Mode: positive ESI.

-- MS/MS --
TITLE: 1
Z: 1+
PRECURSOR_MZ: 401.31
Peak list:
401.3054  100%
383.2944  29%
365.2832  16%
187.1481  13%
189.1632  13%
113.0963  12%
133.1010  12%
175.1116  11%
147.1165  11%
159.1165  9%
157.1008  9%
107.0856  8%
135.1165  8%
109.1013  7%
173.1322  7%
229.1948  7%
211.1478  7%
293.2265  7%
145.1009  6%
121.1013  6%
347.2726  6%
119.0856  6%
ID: By mass alone: 173.1322 C13H17+, 159.1165 C12H15+, 157.1008 C12H13+, 147.1165 C11H15+, 145.1009 C11H13+, 135.1165 C10H15+, 133.1010 C10H13+, 119.0856 C9H11+, 113.0963 C7H13O+, 109.1013 C8H13+, 107.0856 C8H11+. No formula scored well. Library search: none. Elutes at 5.4 min.

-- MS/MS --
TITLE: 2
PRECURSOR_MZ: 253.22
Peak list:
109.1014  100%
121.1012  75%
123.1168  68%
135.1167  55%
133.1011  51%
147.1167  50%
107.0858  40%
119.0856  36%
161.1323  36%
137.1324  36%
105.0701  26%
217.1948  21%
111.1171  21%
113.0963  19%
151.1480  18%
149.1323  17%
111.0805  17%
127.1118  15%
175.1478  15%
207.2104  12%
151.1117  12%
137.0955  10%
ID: No formula scored well. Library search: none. Elutes at 5.4 min.

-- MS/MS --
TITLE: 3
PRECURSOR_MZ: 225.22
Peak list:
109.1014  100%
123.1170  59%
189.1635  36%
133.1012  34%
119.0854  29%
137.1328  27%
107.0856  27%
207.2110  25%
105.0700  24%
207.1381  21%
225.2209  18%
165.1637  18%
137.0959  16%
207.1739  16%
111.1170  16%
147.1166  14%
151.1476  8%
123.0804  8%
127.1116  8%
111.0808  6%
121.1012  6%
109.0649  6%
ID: By mass alone: 165.1637 C12H21+, 151.1476 C11H19+, 137.1328 C10H17+, 127.1116 C8H15O+, 123.1170 C9H15+, 111.1170 C8H15+, 111.0808 C7H11O+, 109.1014 C8H13+. No formula scored well. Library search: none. Elutes at 5.4 min.

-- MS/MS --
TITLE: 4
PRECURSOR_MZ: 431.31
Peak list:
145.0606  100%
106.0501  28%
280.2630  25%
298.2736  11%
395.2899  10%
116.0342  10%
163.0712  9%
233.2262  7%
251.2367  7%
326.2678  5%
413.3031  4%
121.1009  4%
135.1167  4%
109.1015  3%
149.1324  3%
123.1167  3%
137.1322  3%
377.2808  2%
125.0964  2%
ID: By mass alone: 145.0606 C5H9N2O3+, 116.0342 C4H6NO3+, 106.0501 C3H8NO3+. No formula scored well. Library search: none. Elutes at 5.4 min.

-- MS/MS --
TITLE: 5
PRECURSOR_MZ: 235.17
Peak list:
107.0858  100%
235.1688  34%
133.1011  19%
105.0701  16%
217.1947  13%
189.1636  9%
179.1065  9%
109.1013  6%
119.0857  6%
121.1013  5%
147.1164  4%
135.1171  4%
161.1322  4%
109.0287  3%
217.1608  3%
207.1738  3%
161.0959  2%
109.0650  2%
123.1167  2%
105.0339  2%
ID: By mass alone: 133.1011 C10H13+, 119.0857 C9H11+, 109.1013 C8H13+, 107.0858 C8H11+, 105.0701 C8H9+. No formula scored well. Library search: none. Elutes at 5.4 min.

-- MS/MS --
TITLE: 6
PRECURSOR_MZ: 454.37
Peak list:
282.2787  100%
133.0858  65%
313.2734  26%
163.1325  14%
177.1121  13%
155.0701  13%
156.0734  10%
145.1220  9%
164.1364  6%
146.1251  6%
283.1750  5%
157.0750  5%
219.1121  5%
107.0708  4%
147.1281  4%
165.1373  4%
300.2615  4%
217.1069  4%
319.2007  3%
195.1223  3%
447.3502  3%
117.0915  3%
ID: By mass alone: 163.1325 C8H19O3+, 155.0701 C8H11O3+, 133.0858 C6H13O3+. No formula scored well. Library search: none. Elutes at 5.4 min.

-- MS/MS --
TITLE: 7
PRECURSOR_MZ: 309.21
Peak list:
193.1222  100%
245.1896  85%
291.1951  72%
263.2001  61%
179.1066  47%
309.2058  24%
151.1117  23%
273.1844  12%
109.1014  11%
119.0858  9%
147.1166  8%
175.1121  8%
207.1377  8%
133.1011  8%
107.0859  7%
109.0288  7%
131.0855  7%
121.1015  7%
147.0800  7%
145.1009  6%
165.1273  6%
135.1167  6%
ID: By mass alone: 147.1166 C11H15+, 145.1009 C11H13+, 135.1167 C10H15+, 133.1011 C10H13+, 131.0855 C10H11+, 119.0858 C9H11+, 109.1014 C8H13+, 109.0288 C6H5O2+, 107.0859 C8H11+. No formula scored well. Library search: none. Elutes at 5.4 min.

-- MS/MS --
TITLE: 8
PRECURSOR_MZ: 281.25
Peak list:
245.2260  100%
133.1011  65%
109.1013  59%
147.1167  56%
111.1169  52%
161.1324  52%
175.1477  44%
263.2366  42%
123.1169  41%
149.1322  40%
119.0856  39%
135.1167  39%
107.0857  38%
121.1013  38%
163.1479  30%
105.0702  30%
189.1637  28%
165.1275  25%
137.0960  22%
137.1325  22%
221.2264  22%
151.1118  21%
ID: No formula scored well. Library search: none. Elutes at 5.4 min.

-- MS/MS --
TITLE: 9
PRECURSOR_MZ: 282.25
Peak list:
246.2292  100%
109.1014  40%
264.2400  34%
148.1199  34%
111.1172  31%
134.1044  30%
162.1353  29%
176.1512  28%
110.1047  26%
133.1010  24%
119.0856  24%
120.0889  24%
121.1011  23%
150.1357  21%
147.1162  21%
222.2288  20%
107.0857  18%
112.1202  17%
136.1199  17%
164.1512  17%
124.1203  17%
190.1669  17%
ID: Tentative composition C18H33O2+. What was isolated is the M+1 isotope of that ion. Elutes at 5.5 min.

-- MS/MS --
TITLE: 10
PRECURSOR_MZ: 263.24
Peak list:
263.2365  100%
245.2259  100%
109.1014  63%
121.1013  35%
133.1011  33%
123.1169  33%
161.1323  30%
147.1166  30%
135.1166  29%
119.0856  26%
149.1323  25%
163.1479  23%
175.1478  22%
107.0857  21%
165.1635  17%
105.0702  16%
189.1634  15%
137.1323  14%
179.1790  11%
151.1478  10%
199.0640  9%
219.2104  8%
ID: No formula scored well. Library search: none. Elutes at 5.5 min.

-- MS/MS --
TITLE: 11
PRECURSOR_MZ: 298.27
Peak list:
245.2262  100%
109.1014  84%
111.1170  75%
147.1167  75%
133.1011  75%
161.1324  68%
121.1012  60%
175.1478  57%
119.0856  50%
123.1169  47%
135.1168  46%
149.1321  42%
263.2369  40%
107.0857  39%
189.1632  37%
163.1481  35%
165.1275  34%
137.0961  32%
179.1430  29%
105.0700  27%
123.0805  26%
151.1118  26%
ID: No formula scored well. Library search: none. Elutes at 5.5 min.

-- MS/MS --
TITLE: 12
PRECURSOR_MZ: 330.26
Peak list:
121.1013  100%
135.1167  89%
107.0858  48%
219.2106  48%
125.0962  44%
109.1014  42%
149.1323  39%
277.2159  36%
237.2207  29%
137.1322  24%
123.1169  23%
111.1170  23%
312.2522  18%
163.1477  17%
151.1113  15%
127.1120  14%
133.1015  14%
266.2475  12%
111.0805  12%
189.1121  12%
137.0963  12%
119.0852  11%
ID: By mass alone: 127.1120 C8H15O+, 125.0962 C8H13O+, 123.1169 C9H15+, 119.0852 C9H11+, 111.1170 C8H15+, 111.0805 C7H11O+, 109.1014 C8H13+, 107.0858 C8H11+. No formula scored well. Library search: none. Elutes at 5.5 min.

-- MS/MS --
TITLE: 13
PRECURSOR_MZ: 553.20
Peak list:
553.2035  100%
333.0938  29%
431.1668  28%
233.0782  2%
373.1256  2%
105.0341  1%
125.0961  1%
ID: No formula scored well. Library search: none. Elutes at 5.5 min.

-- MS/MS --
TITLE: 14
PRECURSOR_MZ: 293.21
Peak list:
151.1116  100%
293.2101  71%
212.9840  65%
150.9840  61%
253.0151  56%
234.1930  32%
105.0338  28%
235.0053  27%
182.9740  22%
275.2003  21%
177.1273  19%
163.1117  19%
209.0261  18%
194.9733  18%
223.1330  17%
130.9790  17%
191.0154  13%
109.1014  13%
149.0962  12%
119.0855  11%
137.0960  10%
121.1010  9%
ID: By mass alone: 163.1117 C11H15O+, 151.1116 C10H15O+, 149.0962 C10H13O+, 137.0960 C9H13O+, 119.0855 C9H11+, 109.1014 C8H13+. No formula scored well. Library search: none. Elutes at 5.5 min.

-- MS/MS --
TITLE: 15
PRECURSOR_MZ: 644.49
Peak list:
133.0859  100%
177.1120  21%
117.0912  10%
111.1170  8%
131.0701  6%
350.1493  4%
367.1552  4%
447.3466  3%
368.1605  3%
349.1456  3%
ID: By mass alone: 133.0859 C6H13O3+, 131.0701 C6H11O3+, 117.0912 C6H13O2+, 111.1170 C8H15+. No formula scored well. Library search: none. Elutes at 5.5 min.

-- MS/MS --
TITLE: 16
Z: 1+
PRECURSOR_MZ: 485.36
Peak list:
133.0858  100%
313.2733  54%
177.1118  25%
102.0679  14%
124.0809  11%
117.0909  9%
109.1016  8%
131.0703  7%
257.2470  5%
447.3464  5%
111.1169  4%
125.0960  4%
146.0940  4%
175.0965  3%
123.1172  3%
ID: By mass alone: 133.0858 C6H13O3+, 131.0703 C6H11O3+, 117.0909 C6H13O2+, 109.1016 C8H13+. No formula scored well. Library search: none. Elutes at 5.6 min.

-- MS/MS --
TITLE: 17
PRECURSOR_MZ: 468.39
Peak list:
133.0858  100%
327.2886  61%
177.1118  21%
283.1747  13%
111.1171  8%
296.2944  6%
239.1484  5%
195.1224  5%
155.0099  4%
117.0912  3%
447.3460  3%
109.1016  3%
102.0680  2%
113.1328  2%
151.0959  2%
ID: By mass alone: 133.0858 C6H13O3+, 111.1171 C8H15+. No formula scored well. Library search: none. Elutes at 5.6 min.

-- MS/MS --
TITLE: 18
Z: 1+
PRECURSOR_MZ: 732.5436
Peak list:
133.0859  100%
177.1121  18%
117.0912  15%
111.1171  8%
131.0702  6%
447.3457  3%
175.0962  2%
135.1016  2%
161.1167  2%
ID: By mass alone: 133.0859 C6H13O3+, 131.0702 C6H11O3+, 117.0912 C6H13O2+, 111.1171 C8H15+. No formula scored well. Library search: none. Elutes at 5.6 min.

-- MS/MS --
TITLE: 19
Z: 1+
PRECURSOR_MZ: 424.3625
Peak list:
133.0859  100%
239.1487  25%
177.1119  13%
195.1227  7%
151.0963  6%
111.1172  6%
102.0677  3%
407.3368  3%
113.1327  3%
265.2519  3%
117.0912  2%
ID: By mass alone: 133.0859 C6H13O3+, 111.1172 C8H15+. No formula scored well. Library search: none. Elutes at 5.6 min.

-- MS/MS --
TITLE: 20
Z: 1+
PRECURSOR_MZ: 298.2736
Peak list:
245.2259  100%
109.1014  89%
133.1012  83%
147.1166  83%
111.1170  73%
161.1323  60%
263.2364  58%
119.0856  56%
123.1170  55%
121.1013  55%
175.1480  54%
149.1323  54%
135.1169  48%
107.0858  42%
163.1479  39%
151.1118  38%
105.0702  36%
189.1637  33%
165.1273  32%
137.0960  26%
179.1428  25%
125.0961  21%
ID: By mass alone: 125.0961 C8H13O+, 123.1170 C9H15+, 111.1170 C8H15+, 109.1014 C8H13+. No formula scored well. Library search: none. Elutes at 5.6 min.

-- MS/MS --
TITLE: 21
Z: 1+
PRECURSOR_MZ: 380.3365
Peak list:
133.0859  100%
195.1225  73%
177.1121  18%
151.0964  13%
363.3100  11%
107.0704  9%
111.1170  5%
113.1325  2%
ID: By mass alone: 133.0859 C6H13O3+, 111.1170 C8H15+, 107.0704 C4H11O3+. No formula scored well. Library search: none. Elutes at 5.6 min.

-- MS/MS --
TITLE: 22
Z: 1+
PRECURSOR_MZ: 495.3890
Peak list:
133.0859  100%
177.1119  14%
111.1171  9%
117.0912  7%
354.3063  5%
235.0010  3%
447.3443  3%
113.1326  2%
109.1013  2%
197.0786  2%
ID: By mass alone: 133.0859 C6H13O3+, 117.0912 C6H13O2+, 111.1171 C8H15+. No formula scored well. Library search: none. Elutes at 5.6 min.

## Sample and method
Organisms in the study include: Homo sapiens, Felis catus
Mass spectrometer: qExactive
Run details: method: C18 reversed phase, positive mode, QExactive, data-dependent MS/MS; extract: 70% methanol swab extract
Study: Fermentation Festival Samples GNPS
Repository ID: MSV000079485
